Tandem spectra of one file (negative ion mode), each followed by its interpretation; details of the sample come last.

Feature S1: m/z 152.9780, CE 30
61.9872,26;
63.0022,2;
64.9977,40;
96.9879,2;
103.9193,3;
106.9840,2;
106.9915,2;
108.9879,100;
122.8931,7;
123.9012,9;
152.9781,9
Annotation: Reads as inorganic or metal-containing ion. Eluted at 1053 s.

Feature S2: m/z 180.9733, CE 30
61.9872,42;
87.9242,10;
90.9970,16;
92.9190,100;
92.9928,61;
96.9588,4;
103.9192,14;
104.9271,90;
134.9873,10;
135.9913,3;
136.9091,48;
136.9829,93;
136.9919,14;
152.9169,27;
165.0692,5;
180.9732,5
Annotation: Reads as inorganic or metal-containing ion. The spectrum may be mixed. Eluted at 1053 s.

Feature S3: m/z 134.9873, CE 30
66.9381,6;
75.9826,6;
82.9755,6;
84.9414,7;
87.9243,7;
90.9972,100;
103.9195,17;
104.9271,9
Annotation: Best ion formula, uncertain: C2H3N2O3S-. A better scan would help confirm this. Eluted at 1053 s.

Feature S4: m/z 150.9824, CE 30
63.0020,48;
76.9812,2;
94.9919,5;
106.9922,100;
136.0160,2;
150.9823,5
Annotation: Best ion formula, uncertain: C2H3N2O4S-. Eluted at 1054 s.

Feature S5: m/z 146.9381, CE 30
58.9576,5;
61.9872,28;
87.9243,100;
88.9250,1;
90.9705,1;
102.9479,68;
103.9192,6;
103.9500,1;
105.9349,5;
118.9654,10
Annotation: Reads as inorganic or metal-containing ion. Eluted at 1054 s.

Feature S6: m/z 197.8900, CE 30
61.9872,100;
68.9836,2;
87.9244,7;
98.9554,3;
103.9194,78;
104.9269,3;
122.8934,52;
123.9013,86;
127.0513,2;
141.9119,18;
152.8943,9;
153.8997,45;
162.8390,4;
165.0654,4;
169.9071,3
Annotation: Reads as inorganic or metal-containing ion. Eluted at 1054 s.

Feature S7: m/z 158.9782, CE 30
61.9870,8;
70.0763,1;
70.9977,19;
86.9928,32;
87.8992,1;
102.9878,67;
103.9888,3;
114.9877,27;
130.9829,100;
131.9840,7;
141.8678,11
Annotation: Neutral losses: CO to 130.9829, CO2 to 114.9877. No confident formula. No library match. Eluted at 1054 s.

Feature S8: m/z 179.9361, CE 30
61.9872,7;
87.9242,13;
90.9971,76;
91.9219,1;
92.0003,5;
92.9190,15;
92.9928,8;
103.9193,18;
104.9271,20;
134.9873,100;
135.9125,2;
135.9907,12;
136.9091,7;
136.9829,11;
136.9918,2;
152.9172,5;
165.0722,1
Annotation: Reads as inorganic or metal-containing ion. Eluted at 1054 s.

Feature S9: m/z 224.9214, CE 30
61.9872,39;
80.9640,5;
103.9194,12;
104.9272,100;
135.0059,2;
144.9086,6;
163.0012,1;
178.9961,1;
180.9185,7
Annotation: Reads as inorganic or metal-containing ion. The spectrum may be mixed. Eluted at 1054 s.

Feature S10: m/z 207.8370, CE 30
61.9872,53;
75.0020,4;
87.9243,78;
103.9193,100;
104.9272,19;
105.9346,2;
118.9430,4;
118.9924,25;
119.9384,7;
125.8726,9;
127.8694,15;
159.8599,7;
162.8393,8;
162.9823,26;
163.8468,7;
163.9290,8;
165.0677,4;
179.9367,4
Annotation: Reads as inorganic or metal-containing ion. The spectrum may be mixed. Eluted at 1054 s.

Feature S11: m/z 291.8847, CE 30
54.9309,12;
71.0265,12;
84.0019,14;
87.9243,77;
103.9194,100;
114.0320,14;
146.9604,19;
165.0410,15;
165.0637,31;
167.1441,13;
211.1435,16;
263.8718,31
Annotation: Reads as inorganic or metal-containing ion. Eluted at 1054 s.

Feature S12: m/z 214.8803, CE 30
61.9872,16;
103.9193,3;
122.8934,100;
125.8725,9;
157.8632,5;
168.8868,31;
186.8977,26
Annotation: Reads as inorganic or metal-containing ion. Eluted at 1055 s.

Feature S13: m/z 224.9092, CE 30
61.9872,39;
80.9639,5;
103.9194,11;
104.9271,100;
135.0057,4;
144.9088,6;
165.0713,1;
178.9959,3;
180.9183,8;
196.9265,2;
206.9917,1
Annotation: Reads as inorganic or metal-containing ion. Eluted at 1055 s.

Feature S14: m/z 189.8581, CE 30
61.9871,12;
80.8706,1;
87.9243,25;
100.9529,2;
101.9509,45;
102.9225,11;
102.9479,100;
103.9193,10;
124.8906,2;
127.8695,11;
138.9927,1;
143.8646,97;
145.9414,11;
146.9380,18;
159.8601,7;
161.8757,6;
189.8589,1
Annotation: Reads as inorganic or metal-containing ion. Eluted at 1055 s.

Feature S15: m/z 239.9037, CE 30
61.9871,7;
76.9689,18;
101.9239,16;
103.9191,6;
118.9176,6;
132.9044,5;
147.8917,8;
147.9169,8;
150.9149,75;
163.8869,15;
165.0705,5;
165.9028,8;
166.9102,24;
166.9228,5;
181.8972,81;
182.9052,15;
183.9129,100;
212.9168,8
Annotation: Reads as inorganic or metal-containing ion. Eluted at 1055 s.

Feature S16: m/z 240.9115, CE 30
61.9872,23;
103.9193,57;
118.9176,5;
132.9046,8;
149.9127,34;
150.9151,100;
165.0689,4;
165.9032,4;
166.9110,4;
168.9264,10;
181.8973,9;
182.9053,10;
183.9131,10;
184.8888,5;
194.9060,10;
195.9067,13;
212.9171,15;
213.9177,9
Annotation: Reads as inorganic or metal-containing ion. Eluted at 1055 s.

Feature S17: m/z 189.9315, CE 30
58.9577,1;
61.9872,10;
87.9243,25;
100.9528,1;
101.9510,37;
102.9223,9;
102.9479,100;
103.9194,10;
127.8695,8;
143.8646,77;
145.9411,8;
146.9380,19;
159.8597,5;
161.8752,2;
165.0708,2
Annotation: Reads as inorganic or metal-containing ion. The spectrum may be mixed. Eluted at 1055 s.

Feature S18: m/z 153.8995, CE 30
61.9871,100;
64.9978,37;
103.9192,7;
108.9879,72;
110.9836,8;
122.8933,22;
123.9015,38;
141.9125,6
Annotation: Reads as inorganic or metal-containing ion. Eluted at 1056 s.

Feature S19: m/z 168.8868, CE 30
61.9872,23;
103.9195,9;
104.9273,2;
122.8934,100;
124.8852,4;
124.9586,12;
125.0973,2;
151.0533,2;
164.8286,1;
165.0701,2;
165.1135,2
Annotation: Reads as inorganic or metal-containing ion. Eluted at 1056 s.

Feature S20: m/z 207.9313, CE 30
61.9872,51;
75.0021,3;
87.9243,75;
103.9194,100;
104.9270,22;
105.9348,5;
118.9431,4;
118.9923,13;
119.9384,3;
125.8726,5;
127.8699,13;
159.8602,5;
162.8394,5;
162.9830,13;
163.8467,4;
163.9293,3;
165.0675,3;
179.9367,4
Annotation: Reads as inorganic or metal-containing ion. Eluted at 1056 s.

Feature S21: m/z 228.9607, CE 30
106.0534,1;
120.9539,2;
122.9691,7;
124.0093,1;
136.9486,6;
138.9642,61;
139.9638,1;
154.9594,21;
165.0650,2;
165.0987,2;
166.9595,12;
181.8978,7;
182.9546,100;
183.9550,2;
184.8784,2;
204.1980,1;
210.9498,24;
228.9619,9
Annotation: Reads as inorganic or metal-containing ion. Eluted at 1056 s.

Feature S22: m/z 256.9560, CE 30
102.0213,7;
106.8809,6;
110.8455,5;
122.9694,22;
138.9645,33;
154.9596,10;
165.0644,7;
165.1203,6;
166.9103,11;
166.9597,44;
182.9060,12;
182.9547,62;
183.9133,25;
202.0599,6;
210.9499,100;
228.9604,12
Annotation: Reads as inorganic or metal-containing ion. Eluted at 1056 s.

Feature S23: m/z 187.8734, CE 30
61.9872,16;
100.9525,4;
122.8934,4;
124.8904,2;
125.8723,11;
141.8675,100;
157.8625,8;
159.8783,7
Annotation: Reads as inorganic or metal-containing ion. The spectrum may be mixed. Eluted at 1056 s.

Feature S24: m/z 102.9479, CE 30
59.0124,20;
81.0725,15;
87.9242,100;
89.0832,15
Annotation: Reads as inorganic or metal-containing ion. A better scan would help confirm this. Eluted at 1057 s.

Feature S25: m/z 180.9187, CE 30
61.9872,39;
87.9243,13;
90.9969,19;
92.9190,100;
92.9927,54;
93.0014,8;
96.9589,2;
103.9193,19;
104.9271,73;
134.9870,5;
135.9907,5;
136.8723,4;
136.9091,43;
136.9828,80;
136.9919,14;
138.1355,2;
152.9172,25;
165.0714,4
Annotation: Reads as inorganic or metal-containing ion. The spectrum may be mixed. Eluted at 1057 s.

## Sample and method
Organism: Homo sapiens
MS platform: Thermo Q Exactive Orbitrap
Preparation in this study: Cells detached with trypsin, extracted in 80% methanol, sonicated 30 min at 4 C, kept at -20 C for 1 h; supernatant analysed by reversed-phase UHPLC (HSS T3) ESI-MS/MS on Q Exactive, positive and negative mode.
Method: negative mode, reversed phase
Time: 24 h
Strain: T24 bladder cancer cell line
Treatment: normoxia (control)
Material: cultured cells
Data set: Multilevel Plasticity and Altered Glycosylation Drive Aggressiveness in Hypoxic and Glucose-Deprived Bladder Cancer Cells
